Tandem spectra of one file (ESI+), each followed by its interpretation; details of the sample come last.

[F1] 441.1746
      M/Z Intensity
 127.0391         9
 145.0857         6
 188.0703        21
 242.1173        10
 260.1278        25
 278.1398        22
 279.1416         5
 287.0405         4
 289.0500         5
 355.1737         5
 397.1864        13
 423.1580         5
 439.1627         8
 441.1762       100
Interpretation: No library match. No formula scored well. Precursor loses C3H2O3 to 355.1737. Small ions: 145.0857 C7H13O3+, 127.0391 C6H7O3+. Observed at 2.5 min.

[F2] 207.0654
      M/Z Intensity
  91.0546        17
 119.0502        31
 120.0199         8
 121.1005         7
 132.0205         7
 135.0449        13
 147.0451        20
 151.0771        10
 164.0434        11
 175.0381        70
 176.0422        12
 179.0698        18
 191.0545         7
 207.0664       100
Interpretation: Ion formula C11H11O4+; adduct and structure open. A better scan would help confirm this. Confidence 0.98. Observed at 2.7 min.
Peaks:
91.0546 C7H7+
120.0199 C7H4O2+•
135.0449 C8H7O2+ (loss of C3H4O2)
175.0381 C10H7O3+ (loss of CH4O)
179.0698 C10H11O3+ (loss of CO)
207.0664 C11H11O4+ (precursor)

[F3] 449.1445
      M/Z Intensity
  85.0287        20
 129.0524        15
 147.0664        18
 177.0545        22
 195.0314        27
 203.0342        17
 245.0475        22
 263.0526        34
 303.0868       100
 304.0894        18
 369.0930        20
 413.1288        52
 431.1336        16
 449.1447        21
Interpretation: Ion C22H25O10+, likely [M+H]+ of C22H24O10; structure open. Observed at 2.7 min.

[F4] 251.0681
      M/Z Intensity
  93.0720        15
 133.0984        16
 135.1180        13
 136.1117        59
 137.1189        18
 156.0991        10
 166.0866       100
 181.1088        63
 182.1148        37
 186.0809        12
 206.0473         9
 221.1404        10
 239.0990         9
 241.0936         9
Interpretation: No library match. No formula scored well. Observed at 2.9 min.

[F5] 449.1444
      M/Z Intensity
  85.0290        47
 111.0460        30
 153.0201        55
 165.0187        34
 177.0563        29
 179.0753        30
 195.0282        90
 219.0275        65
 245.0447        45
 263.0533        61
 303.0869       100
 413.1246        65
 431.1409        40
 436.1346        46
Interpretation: Ion C22H25O10+, likely [M+H]+ of C22H24O10; structure open. Observed at 2.7 min.

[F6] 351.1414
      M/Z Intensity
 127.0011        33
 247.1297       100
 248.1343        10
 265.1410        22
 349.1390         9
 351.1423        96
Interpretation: Tentative composition C16H24NaO7+. A better scan would help confirm this. Confidence 0.81. Observed at 2.6 min.
Peaks:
247.1297 C13H20NaO3+
265.1410 C13H22NaO4+ (loss of C3H2O3)
351.1423 C16H24NaO7+ (precursor)

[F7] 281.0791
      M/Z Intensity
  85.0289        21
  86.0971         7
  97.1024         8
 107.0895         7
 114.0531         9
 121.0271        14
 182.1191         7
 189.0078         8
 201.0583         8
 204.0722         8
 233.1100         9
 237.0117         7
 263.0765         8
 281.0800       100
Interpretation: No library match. No formula scored well. Small ions: 85.0289 C4H5O2+. Observed at 2.5 min.

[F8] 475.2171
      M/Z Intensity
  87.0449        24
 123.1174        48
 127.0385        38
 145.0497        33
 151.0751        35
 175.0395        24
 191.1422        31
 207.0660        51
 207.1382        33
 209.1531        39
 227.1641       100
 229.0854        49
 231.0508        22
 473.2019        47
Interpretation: Ion C22H35O11+, likely [M+H]+ of C22H34O11; structure open. Confidence 0.77. Observed at 2.7 min.
Peaks:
87.0449 C4H7O2+
123.1174 C9H15+
127.0385 C6H7O3+
145.0497 C6H9O4+
151.0751 C9H11O2+
175.0395 C10H7O3+
191.1422 C13H19O+
207.1382 C13H19O2+
209.1531 C13H21O2+
227.1641 C13H23O3+
229.0854 C14H13O3+

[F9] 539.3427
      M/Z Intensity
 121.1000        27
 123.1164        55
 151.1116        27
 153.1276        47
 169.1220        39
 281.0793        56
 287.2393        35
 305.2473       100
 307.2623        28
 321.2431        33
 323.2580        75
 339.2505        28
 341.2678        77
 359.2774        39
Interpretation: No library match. No formula scored well. Precursor loses C6H12O6 to 359.2774. Small ions: 169.1220 C10H17O2+, 153.1276 C10H17O+, 151.1116 C10H15O+, 123.1164 C9H15+. Observed at 2.6 min.

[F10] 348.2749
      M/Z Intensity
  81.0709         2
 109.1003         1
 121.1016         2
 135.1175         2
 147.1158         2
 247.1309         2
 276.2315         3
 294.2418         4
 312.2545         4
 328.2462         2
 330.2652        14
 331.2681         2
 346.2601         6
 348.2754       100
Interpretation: Tentative composition C18H38NO5+. A better scan would help confirm this. Observed at 2.5 min.

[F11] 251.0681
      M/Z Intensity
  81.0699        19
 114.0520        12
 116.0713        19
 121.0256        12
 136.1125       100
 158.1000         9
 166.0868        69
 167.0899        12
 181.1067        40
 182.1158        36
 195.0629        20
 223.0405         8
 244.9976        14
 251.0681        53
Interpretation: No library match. No formula scored well. Small ions: 81.0699 C6H9+. Observed at 2.7 min.

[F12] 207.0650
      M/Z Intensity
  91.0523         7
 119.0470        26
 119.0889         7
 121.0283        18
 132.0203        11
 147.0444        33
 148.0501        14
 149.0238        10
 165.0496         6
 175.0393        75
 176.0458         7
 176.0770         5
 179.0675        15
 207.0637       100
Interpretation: Ion formula C11H11O4+; adduct and structure open. A better scan would help confirm this. Confidence 0.98. Observed at 2.9 min.
Peaks:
121.0283 C7H5O2+ (loss of C4H6O2)
147.0444 C9H7O2+ (loss of C2H4O2)
149.0238 C8H5O3+ (loss of C3H6O)
175.0393 C10H7O3+ (loss of CH4O)
207.0637 C11H11O4+ (precursor)

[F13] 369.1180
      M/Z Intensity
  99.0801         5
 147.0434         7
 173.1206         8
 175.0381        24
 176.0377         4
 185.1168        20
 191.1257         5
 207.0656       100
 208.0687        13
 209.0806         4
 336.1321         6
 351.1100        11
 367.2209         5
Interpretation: Ion C17H21O9+, likely [M+H]+ of C17H20O9; structure open. Confidence 0.85. Observed at 2.4 min.
Peaks:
99.0801 C6H11O+
147.0434 C9H7O2+
175.0381 C10H7O3+
185.1168 C10H17O3+
207.0656 C11H11O4+
209.0806 C11H13O4+

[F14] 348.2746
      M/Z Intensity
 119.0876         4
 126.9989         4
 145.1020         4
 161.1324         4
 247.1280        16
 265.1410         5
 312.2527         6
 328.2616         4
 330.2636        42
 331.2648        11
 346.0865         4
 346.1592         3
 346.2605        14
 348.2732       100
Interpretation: Tentative composition C18H38NO5+. Observed at 2.6 min.

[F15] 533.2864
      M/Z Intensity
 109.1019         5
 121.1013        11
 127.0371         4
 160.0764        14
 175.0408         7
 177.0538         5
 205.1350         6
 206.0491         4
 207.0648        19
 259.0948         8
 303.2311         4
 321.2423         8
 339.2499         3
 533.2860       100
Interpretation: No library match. No formula scored well. Small ions: 121.1013 C9H13+. Observed at 2.6 min.

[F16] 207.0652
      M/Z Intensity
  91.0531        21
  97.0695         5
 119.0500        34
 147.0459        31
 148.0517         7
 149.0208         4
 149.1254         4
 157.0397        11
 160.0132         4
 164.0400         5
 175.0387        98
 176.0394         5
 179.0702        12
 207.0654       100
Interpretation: Ion formula C11H11O4+; adduct and structure open. A better scan would help confirm this. Confidence 0.98. Observed at 2.9 min.
Peaks:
175.0387 C10H7O3+ (loss of CH4O)
179.0702 C10H11O3+ (loss of CO)
207.0654 C11H11O4+ (precursor)

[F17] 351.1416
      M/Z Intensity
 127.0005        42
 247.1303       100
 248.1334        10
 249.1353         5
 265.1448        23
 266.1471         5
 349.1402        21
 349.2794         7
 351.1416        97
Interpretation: Tentative composition C16H24NaO7+. A better scan would help confirm this. Confidence 0.81. Observed at 2.6 min.
Peaks:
127.0005 C3H4NaO4+
247.1303 C13H20NaO3+
351.1416 C16H24NaO7+ (precursor)

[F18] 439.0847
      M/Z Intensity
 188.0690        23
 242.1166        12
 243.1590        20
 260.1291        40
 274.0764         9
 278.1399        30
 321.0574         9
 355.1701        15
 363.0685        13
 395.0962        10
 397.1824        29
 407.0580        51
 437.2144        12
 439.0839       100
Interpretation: Ion C17H20NaO12+, likely [M+Na]+ of C17H20O12; structure open. Observed at 2.5 min.

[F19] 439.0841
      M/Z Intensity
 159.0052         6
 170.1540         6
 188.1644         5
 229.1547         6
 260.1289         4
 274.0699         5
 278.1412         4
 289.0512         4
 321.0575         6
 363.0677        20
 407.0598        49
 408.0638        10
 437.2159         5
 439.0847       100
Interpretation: Ion C17H20NaO12+, likely [M+Na]+ of C17H20O12; structure open. Observed at 2.5 min.

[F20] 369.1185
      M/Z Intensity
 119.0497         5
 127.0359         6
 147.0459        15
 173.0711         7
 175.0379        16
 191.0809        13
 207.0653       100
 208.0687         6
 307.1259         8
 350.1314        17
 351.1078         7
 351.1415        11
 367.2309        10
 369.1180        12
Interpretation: Ion C17H21O9+, likely [M+H]+ of C17H20O9; structure open. Confidence 0.85. Observed at 2.5 min.
Peaks:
119.0497 C8H7O+
175.0379 C10H7O3+
207.0653 C11H11O4+
351.1078 C17H19O8+ (loss of H2O)
369.1180 C17H21O9+ (precursor)

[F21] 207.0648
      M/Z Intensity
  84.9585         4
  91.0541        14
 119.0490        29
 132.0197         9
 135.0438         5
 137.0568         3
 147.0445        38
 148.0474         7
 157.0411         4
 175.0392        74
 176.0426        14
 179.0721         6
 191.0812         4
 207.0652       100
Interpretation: Likely Sinapic acid, COc1cc(C=CC(=O)O)cc(OC)c1O (C11H12O5, [M+H-H2O]+). Confidence 0.82. Observed at 2.7 min.
Ranked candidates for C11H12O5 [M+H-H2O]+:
Sinapic acid, COc1cc(C=CC(=O)O)cc(OC)c1O (82%)
none of these (18%)
Peaks:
91.0541 C7H7+ benzyl/tropylium
119.0490 C8H7O+ (loss of C3H4O3)
135.0438 C8H7O2+ (loss of C3H4O2)
147.0445 C9H7O2+ coumaroyl acylium
175.0392 C10H7O3+ (loss of CH4O)
207.0652 C11H11O4+ (precursor)

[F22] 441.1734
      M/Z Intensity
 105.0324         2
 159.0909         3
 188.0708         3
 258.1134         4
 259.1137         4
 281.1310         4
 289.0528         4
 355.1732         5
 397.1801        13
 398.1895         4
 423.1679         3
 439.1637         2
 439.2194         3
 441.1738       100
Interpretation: Ion formula C19H30NaO10+; adduct and structure open. A better scan would help confirm this. Observed at 2.6 min.

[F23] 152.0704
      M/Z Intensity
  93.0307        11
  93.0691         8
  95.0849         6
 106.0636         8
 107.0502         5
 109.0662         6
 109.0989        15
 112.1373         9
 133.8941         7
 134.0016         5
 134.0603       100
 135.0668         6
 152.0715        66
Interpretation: Ion C8H10NO2+, likely [M+H]+ of C8H9NO2; structure open. A better scan would help confirm this. Confidence 0.88. Observed at 2.9 min.
Ranked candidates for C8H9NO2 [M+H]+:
N-Methylanthranilic Acid, CNc1ccccc1C(=O)O (15%)
2-Amino-3-methylbenzoic acid, Cc1cccc(C(=O)O)c1N (3%)
none of these (82%)
Peaks:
93.0691 C7H9+ (loss of CHNO2)
134.0603 C8H8NO+ (loss of H2O)
152.0715 C8H10NO2+ (precursor)

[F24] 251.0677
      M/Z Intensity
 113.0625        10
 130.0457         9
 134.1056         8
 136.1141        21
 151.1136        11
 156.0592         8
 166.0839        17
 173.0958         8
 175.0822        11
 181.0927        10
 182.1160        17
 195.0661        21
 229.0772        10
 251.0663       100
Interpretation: Ion formula C14H12NaO3+; adduct and structure open. Another ion of the same compound would help confirm this. Observed at 2.9 min.

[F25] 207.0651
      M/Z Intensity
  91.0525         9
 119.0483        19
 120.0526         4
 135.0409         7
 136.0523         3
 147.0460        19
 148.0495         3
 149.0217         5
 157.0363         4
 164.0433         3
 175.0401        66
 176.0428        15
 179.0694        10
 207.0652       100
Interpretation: Ion formula C11H11O4+; adduct and structure open. A better scan would help confirm this. Observed at 2.7 min.

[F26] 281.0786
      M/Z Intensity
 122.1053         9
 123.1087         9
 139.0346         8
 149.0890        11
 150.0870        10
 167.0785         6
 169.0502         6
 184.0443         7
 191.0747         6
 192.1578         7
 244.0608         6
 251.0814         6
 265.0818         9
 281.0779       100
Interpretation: Tentative composition C15H14NaO4+. A better scan would help confirm this. Observed at 2.6 min.

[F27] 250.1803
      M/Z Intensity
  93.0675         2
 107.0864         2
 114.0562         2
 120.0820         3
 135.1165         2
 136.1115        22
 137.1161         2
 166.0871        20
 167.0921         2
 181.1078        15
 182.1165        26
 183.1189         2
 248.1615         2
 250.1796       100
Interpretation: Ion formula C15H24NO2+; adduct and structure open. A better scan would help confirm this. Confidence 0.95. Observed at 2.8 min.
Peaks:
107.0864 C8H11+
135.1165 C10H15+
136.1115 C9H14N+
182.1165 C10H16NO2+ (loss of C5H8)
250.1796 C15H24NO2+ (precursor)

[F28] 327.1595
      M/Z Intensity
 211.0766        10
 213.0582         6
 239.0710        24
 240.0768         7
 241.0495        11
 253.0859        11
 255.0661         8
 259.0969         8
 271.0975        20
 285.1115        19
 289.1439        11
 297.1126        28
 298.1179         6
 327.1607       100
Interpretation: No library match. No formula scored well. Precursor loses C3H6 to 285.1115, C4H8 to 271.0975, C5H8 to 259.0969. Observed at 2.5 min.

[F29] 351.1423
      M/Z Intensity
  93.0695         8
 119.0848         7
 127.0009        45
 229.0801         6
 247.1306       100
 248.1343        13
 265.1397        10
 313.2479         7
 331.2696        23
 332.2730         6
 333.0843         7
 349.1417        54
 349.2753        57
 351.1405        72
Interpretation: Tentative composition C16H24NaO7+. A better scan would help confirm this. Confidence 0.81. Observed at 2.6 min.
Peaks:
93.0695 C7H9+
119.0848 C9H11+
127.0009 C3H4NaO4+
247.1306 C13H20NaO3+
265.1397 C13H22NaO4+ (loss of C3H2O3)
351.1405 C16H24NaO7+ (precursor)

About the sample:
Organism or sample type: Citrus sinensis
Instrument: maXis 4G
Preparation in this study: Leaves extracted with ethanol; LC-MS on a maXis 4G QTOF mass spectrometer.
This injection: extract: ethanol; method: maXis 4G LC-MS; material: leaf
Project: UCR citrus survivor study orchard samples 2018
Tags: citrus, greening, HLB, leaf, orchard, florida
